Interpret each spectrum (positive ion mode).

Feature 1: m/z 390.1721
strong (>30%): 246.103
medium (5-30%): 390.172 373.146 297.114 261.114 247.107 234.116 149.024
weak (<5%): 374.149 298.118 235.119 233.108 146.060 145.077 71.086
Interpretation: Tentative composition C25H20N5+. tR 675 s.
Peak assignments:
234.116: C16H14N2+•
246.103: C16H12N3+
261.114: C16H13N4+
297.114: C19H13N4+ (C6H7N lost)
373.146: C25H17N4+ (NH3 lost)
390.172: C25H20N5+ precursor

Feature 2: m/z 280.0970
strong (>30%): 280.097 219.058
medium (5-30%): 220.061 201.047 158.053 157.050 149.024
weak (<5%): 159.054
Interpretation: Tentative composition C18H16OP+. What was isolated is the M+1 isotope of that ion. tR 676 s.

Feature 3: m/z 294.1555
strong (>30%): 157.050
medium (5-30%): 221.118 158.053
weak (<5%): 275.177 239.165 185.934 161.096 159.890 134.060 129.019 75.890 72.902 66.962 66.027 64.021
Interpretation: [M+NH4]+ of C12H20O7, probably Triethyl citrate, CCOC(=O)CC(O)(CC(=O)OCC)C(=O)OCC. Likely class: Carboxylic acids and derivatives. This scan alone may not settle the call. tR 679 s.
Candidates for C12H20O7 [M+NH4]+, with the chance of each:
0.89 Triethyl citrate, CCOC(=O)CC(O)(CC(=O)OCC)C(=O)OCC
0.11 not listed
Peak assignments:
129.019: C5H5O4+

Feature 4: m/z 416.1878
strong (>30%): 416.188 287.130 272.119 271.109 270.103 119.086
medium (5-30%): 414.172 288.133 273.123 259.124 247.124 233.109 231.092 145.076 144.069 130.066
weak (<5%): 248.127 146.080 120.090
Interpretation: Low-mass fragments fit 145.076 C9H9N2+, 130.066 C9H8N+, 119.086 C9H11+. Often a marker: 130.066 (indole methylene); isomers are possible. tR 679 s.

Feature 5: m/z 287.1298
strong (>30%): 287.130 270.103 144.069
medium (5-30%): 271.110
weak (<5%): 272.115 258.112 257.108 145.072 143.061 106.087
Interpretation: Tentative composition C18H15N4+. tR 685 s.
Peak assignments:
143.061: C9H7N2+
144.069: C9H8N2+•
270.103: C18H12N3+ (NH3 lost)
287.130: C18H15N4+ precursor

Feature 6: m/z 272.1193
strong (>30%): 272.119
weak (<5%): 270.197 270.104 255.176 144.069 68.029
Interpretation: The ion is C18H14N3+. This scan alone may not settle the call. tR 688 s.

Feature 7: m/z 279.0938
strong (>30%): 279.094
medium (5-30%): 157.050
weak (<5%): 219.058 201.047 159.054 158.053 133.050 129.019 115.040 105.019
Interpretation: Tentative composition C18H16OP+. tR 699 s.

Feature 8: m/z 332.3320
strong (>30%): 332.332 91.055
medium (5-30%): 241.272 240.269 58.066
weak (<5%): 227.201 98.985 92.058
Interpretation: [M]+ of C23H42N; a weak lead is Benzyl-dimethyl-tetradecylammonium, CCCCCCCCCCCCCC[N+](C)(C)Cc1ccccc1 or something close to it. The call may need more than this one scan. tR 700 s.
Candidates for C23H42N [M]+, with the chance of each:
0.63 Benzyl-dimethyl-tetradecylammonium, CCCCCCCCCCCCCC[N+](C)(C)Cc1ccccc1
0.37 not listed
Peak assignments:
58.066: C3H8N+
91.055: C7H7+
240.269: C16H34N+ (C7H8 lost)
332.332: C23H42N+ precursor

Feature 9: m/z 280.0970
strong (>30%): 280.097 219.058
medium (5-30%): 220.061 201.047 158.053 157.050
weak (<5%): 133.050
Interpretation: Tentative composition C18H16OP+. What was isolated is the M+1 isotope of that ion. tR 708 s.

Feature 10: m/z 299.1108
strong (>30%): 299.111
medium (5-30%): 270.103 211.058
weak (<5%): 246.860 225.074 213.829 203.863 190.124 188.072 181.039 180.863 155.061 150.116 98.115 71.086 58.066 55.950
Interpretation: [M+Na]+ of C12H20O7; a weak lead is Triethyl citrate, CCOC(=O)CC(O)(CC(=O)OCC)C(=O)OCC or something close to it. tR 708 s.

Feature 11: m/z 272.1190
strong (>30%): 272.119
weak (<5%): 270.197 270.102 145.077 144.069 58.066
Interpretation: Likely formula C18H13N3 ([M+H]+, ion C18H14N3+). tR 710 s.

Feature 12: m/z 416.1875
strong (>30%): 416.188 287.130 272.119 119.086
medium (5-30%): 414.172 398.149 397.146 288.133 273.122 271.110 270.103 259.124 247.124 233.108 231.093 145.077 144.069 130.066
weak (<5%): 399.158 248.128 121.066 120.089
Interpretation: Low-mass fragments fit 145.077 C9H9N2+, 130.066 C9H8N+, 121.066 C8H9O+, 119.086 C9H11+. Often a marker: 130.066 (indole methylene); isomers are possible. tR 711 s.

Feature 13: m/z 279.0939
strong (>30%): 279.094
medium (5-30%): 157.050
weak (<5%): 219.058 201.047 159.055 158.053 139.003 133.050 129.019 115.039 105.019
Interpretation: Tentative composition C18H16OP+. tR 721 s.

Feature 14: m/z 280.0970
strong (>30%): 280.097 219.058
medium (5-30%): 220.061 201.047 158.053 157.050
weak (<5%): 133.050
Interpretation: Tentative composition C18H16OP+. What was isolated is the M+1 isotope of that ion. tR 729 s.

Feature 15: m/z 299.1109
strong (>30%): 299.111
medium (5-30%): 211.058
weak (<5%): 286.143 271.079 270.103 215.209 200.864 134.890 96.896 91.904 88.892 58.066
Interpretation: Tentatively Triethyl citrate, CCOC(=O)CC(O)(CC(=O)OCC)C(=O)OCC (C12H20O7, [M+Na]+). tR 742 s.

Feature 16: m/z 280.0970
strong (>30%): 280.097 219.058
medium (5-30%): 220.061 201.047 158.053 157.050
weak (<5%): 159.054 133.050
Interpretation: Tentative composition C18H16OP+. What was isolated is the M+1 isotope of that ion. tR 761 s.

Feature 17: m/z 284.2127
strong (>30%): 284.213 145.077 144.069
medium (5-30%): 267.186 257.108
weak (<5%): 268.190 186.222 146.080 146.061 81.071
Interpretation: Losses from the precursor: NH3 to 267.186. Candidate ion formulas, none certain: C18H26N3+ (53% of fragment height). The first would be C18H25N3 as [M+H]+. If C18H26N3+: peaks explained: 267.186 C18H23N2+, 145.077 C9H9N2+. tR 763 s.

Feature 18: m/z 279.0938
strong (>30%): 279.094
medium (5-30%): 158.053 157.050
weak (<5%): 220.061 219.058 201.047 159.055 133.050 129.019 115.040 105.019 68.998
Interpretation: Tentative composition C18H16OP+. tR 764 s.

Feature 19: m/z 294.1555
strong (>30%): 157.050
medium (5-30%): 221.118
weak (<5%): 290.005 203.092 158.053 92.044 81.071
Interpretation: [M+NH4]+ of C12H20O7, probably Triethyl citrate, CCOC(=O)CC(O)(CC(=O)OCC)C(=O)OCC. Likely class: Carboxylic acids and derivatives. tR 773 s.
Candidates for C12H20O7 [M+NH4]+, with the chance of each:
0.89 Triethyl citrate, CCOC(=O)CC(O)(CC(=O)OCC)C(=O)OCC
0.11 not listed

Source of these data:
Species: Homo sapiens
Acquired on: Q Exactive
Material: cultured cells
Time: 0.16 h
Treatment: Butyrate
Study: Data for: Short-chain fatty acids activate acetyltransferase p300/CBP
